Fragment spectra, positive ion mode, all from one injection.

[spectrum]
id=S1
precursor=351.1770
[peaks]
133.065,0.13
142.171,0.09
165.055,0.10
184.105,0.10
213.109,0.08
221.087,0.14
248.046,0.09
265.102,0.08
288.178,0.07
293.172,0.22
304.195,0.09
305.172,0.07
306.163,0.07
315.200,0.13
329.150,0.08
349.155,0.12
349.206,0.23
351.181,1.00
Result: Losses from the precursor: HCl to 315.200, CH2O2 to 305.172. Eluted at 190 s.

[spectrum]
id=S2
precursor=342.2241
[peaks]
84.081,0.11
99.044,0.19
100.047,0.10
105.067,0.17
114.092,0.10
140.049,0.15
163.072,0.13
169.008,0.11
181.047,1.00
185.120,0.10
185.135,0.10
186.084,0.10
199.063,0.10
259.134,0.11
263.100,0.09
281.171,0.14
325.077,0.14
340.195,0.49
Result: Best ion formula, uncertain: C18H32NO5+. A better scan would help confirm this. Some main peaks are unassigned, so the spectrum may be mixed. Eluted at 193 s.

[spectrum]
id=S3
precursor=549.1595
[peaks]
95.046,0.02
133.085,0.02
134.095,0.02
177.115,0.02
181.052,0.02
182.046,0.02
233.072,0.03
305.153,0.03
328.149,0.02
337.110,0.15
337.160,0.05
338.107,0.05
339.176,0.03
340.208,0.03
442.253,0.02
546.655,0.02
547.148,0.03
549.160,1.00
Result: Best ion formula, uncertain: C24H30NaO13+. A better scan would help confirm this. Eluted at 196 s.

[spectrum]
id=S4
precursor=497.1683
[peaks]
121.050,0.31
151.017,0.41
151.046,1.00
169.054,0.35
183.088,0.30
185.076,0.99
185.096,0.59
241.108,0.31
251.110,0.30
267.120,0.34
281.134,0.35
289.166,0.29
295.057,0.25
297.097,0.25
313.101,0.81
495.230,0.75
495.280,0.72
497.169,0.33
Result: Best ion formula, uncertain: C23H29O12+. A better scan would help confirm this. Eluted at 201 s.

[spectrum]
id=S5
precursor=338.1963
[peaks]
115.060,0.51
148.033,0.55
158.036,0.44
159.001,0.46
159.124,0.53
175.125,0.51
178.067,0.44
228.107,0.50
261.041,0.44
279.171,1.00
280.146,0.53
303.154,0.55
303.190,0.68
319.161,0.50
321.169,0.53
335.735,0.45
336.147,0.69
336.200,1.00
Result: Best ion formula, uncertain: C18H28NO5+. Eluted at 201 s.

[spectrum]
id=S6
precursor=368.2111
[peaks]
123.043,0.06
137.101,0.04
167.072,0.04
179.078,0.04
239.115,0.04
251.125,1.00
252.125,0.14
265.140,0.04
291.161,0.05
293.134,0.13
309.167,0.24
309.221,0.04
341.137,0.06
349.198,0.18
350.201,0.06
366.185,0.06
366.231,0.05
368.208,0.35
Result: Best ion formula, uncertain: C18H32NaO6+. The selected precursor is its M+1 isotope peak. Eluted at 202 s.

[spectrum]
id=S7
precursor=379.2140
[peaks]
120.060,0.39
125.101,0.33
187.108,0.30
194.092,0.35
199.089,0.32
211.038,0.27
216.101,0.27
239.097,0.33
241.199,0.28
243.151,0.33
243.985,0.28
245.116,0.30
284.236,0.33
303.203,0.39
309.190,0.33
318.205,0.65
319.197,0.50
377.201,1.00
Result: Unknown. Eluted at 208 s.

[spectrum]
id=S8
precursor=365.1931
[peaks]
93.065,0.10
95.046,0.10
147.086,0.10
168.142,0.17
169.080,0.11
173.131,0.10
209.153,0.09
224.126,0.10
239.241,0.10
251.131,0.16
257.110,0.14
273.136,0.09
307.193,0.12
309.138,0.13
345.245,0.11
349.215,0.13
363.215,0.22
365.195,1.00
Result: Best ion formula, uncertain: C20H29O6+. A better scan would help confirm this. Eluted at 209 s.

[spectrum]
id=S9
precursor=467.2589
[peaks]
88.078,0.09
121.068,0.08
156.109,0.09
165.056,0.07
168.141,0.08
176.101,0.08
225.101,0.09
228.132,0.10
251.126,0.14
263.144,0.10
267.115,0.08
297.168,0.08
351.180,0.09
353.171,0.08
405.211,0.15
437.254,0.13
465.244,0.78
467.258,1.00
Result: Unassigned. Eluted at 213 s.

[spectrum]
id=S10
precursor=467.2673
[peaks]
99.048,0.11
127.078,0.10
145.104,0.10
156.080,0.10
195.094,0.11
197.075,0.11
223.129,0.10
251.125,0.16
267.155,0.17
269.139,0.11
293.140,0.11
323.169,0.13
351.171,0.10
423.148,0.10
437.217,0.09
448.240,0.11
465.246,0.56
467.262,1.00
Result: No confident match or formula. Eluted at 214 s.

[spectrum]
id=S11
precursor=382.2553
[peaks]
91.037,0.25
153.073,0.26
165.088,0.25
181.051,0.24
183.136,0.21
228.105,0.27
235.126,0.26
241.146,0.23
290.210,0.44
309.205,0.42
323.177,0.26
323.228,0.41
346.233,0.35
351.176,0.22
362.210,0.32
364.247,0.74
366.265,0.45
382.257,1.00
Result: Best ion formula, uncertain: C21H36NO5+. A better scan would help confirm this. Eluted at 215 s.

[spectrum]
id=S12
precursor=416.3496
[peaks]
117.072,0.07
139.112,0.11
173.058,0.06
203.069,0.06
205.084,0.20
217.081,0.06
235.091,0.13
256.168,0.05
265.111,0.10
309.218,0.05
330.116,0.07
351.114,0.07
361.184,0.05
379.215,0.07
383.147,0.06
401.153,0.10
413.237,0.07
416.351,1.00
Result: Best ion formula, uncertain: C27H46NO2+. A better scan would help confirm this. Eluted at 216 s.

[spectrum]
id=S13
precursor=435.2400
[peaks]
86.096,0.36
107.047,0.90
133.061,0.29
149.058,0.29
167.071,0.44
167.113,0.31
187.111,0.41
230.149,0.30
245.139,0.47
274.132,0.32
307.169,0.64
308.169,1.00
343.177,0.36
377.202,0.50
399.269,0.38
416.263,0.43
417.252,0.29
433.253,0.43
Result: Low-mass fragments fit 86.096 C5H12N+. Eluted at 216 s.

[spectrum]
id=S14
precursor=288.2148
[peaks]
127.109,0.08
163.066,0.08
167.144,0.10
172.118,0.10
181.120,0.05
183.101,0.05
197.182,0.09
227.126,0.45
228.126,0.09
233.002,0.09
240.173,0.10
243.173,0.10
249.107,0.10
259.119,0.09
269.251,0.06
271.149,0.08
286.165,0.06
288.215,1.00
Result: Best ion formula, uncertain: C15H30NO4+. A better scan would help confirm this. Eluted at 221 s.

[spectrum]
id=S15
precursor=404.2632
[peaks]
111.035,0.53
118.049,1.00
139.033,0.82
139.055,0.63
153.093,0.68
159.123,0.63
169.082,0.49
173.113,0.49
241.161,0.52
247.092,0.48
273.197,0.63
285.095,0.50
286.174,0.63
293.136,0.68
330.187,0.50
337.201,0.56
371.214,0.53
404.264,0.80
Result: Low-mass fragments fit 159.123 C6H15N4O+, 118.049 C4H8NO3+. Eluted at 223 s.

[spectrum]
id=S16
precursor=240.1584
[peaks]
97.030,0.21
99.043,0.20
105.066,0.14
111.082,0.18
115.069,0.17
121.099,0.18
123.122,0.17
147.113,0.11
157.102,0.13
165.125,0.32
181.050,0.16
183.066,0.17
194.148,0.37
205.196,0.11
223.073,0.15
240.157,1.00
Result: Best ion formula, uncertain: C13H22NO3+. A better scan would help confirm this. Some main peaks are unassigned, so the spectrum may be mixed. Eluted at 225 s.

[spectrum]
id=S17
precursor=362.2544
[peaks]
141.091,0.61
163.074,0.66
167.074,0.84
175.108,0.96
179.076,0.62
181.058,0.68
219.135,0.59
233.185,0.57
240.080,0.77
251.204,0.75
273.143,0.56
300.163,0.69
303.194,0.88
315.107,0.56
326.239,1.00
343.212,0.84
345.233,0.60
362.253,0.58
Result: Best ion formula, uncertain: C18H36NO6+. A better scan would help confirm this. Eluted at 229 s.

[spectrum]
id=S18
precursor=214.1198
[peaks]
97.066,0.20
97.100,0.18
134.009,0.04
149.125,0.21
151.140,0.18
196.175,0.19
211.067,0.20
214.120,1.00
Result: Composition C12H17NNaO+; not identified further. This ion alone may not settle the call. Eluted at 254 s.

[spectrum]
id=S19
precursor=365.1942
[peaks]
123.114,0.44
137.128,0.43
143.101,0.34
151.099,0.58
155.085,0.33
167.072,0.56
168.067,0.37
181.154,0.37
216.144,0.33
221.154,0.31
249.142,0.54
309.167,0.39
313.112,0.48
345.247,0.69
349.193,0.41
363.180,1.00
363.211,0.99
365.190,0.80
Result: Best ion formula, uncertain: C20H29O6+. A better scan would help confirm this. Eluted at 256 s.

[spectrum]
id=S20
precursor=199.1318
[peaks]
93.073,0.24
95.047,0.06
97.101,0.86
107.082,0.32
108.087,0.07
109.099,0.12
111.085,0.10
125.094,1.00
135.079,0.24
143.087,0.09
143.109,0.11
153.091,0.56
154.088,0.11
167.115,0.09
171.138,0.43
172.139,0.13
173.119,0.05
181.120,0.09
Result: Composition C11H19O3+; not identified further. A better scan would help confirm this. Eluted at 259 s.
Assigned peaks: m/z 97.101 C7H13+; m/z 135.079 C9H11O+; m/z 153.091 C9H13O2+; m/z 171.138 C10H19O2+

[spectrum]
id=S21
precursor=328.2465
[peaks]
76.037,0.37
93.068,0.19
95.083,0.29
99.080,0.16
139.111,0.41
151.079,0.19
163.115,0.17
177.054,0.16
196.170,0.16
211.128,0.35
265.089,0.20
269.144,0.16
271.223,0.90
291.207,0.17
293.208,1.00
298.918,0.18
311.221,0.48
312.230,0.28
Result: Composition C18H34NO4+; not identified further. A better scan would help confirm this. Some main peaks are unassigned, so the spectrum may be mixed. Eluted at 264 s.

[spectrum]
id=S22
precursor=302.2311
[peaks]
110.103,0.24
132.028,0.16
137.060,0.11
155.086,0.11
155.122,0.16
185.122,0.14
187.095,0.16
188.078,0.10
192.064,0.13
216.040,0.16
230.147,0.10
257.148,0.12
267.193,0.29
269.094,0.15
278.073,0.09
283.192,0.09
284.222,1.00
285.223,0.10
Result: Best ion formula, uncertain: C16H32NO4+. Eluted at 267 s.
Assigned peaks: m/z 132.028 C4H6NO4+; m/z 137.060 C8H9O2+; m/z 155.086 C12H11+; m/z 187.095 C9H15O4+; m/z 284.222 C16H30NO3+

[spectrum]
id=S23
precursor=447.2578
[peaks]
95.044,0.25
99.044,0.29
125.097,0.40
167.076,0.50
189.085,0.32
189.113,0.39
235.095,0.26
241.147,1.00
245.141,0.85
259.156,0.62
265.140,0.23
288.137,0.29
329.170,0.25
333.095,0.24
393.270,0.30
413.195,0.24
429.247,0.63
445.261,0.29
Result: Losses from the precursor: H2O to 429.247. Low-mass fragments fit 125.097 C8H13O+. Eluted at 272 s.

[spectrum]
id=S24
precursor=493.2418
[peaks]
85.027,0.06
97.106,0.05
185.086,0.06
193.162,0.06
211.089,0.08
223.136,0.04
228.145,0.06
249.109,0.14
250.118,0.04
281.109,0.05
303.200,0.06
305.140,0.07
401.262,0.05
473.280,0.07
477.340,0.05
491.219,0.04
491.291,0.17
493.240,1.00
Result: No annotation. Eluted at 281 s.

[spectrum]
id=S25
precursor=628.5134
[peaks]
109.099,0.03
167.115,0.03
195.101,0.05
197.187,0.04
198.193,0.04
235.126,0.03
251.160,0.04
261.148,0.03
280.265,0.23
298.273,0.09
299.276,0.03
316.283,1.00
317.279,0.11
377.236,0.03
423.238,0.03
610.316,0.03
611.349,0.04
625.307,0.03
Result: Best ion formula, uncertain: C36H70NO7+. Eluted at 295 s.
Assigned peaks: m/z 195.101 C11H15O3+; m/z 280.265 C18H34NO+; m/z 298.273 C18H36NO2+; m/z 316.283 C18H38NO3+

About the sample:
Source: Homo sapiens
Acquired on: maXis
Preparation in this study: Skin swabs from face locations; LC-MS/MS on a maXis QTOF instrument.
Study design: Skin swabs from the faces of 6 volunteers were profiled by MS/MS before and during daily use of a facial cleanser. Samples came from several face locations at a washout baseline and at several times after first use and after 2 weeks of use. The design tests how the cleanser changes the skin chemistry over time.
Material: facial skin swab
Treatment: Colgate facial cleanser
Time: day 1, 0 hours after first use
Title: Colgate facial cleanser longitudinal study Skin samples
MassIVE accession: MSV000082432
